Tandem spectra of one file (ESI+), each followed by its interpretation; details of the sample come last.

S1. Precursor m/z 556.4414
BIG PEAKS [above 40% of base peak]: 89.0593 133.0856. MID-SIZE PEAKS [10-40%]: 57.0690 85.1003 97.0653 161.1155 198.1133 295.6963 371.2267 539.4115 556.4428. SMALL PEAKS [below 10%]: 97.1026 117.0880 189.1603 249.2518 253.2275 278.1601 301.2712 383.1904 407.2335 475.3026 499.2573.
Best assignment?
Likely formula C28H58O9 ([M+NH4]+, ion C28H62NO9+). Confidence 0.90. RT 5.0 min.
Assigned peaks: 556.4428 C28H62NO9+ (precursor); 539.4115 C28H59O9+ loss of NH3; 371.2267 C16H35O9+ loss of C12H27N; 301.2712 C18H37O3+; 278.1601 C12H24NO6+; 133.0856 C6H13O3+; 97.0653 C6H9O+; 89.0593 C4H9O2+; 85.1003 C6H13+; 57.0690 C4H9+
Ranked candidates for C28H58O9 [M+NH4]+: 49% Octaethylene glycol monododecyl ether, CCCCCCCCCCCCOCCOCCOCCOCCOCCOCCOCCOCCO; 9% CCCCCCOCCOCCOCCOCCOCCOCCOCCOCCOCCCCCC; 42% none of these

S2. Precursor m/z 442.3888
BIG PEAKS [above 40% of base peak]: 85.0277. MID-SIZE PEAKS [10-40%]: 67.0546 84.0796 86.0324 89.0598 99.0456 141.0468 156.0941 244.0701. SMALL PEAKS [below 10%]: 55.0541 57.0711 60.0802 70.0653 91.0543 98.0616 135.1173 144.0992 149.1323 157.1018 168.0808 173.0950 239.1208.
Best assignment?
Tentatively the lipid CAR 19:0 (C26H51NO4, [M+H]+). Confidence 0.63. RT 5.0 min.
Assigned peaks: 173.0950 C12H13O+; 149.1323 C11H17+; 85.0277 C4H5O2+; 84.0796 C5H10N+; 70.0653 C4H8N+; 67.0546 C5H7+; 60.0802 C3H10N+; 55.0541 C4H7+

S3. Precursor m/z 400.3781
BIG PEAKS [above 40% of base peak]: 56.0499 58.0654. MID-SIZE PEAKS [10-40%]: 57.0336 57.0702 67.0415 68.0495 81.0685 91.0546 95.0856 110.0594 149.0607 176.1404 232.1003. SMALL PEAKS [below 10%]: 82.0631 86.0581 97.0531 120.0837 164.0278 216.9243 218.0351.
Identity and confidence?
Best ion formula, uncertain: C24H50NO3+. Confidence 0.64. RT 4.9 min.
Assigned peaks: 110.0594 C6H8NO+; 95.0856 C7H11+; 91.0546 C7H7+; 68.0495 C4H6N+; 58.0654 C3H8N+; 57.0702 C4H9+; 57.0336 C3H5O+; 56.0499 C3H6N+

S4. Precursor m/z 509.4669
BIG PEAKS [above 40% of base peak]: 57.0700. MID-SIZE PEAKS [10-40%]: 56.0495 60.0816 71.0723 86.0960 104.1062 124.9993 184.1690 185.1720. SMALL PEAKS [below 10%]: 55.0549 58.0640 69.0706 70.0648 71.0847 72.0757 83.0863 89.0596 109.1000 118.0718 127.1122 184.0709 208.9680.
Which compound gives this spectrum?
Low-mass fragments fit 109.1000 C8H13+, 104.1062 C5H14NO+, 89.0596 C4H9O2+, 86.0960 C5H12N+, 71.0847 C5H11+, 70.0648 C4H8N+, 58.0640 C3H8N+, 57.0700 C4H9+, 56.0495 C3H6N+. Formula candidates: C31H61N2O3+, score 0.47. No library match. RT 5.0 min.

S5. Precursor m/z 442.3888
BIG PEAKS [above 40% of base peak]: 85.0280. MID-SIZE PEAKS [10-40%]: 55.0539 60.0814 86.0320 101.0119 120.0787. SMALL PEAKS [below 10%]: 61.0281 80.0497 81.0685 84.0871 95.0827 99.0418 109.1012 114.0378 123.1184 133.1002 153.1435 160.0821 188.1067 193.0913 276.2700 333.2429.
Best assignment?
Likely the lipid CAR 19:0 (C26H51NO4, [M+H]+). Confidence 0.75. RT 5.0 min.
Assigned peaks: 133.1002 C10H13+; 109.1012 C8H13+; 85.0280 C4H5O2+; 80.0497 C5H6N+; 61.0281 C2H5O2+; 60.0814 C3H10N+; 55.0539 C4H7+

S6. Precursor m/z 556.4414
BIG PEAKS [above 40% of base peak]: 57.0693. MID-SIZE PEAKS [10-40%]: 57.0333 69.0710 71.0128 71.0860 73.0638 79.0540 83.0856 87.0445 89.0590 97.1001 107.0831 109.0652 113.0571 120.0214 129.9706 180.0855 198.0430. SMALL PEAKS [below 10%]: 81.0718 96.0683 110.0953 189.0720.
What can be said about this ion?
Likely formula C28H58O9 ([M+NH4]+, ion C28H62NO9+). Confidence 0.81. RT 5.0 min.
Assigned peaks: 180.0855 C6H14NO5+; 109.0652 C7H9O+; 97.1001 C7H13+; 89.0590 C4H9O2+; 87.0445 C4H7O2+; 83.0856 C6H11+; 79.0540 C6H7+; 73.0638 C4H9O+; 71.0860 C5H11+; 71.0128 C3H3O2+; 57.0693 C4H9+; 57.0333 C3H5O+
Ranked candidates for C28H58O9 [M+NH4]+: 49% Octaethylene glycol monododecyl ether, CCCCCCCCCCCCOCCOCCOCCOCCOCCOCCOCCOCCO; 51% none of these

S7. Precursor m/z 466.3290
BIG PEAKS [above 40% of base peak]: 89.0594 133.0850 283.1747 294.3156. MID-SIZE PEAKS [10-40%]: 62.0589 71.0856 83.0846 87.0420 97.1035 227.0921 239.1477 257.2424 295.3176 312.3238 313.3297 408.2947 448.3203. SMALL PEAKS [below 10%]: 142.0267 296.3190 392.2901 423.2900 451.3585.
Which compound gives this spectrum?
Tentatively the lipid LPE O-18:1 (C23H48NO6P, [M+H]+). Confidence 0.59. RT 4.9 min.
Assigned peaks: 392.2901 C20H43NO4P+ loss of C3H6O2; 312.3238 C20H42NO+ loss of C3H7O5P; 294.3156 C20H40N+ loss of C3H9O6P; 142.0267 C2H9NO4P+; 83.0846 C6H11+; 71.0856 C5H11+; 62.0589 C2H8NO+

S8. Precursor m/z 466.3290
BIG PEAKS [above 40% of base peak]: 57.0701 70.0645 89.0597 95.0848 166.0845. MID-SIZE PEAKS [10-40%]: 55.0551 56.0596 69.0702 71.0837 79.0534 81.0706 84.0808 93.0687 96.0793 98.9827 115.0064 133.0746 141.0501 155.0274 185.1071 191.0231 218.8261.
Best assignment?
Best ion formula, uncertain: C23H49NO6P+. Confidence 0.59. RT 5.0 min.
Assigned peaks: 95.0848 C7H11+; 93.0687 C7H9+; 84.0808 C5H10N+; 79.0534 C6H7+; 70.0645 C4H8N+; 69.0702 C5H9+; 57.0701 C4H9+

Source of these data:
Source: Tunicata
Acquired on: 6545 Q-TOF LC/MS
Preparation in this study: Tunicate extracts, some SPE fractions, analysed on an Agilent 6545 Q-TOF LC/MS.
Material: tunicate
Method: Agilent 6545 Q-TOF LC/MS
Study: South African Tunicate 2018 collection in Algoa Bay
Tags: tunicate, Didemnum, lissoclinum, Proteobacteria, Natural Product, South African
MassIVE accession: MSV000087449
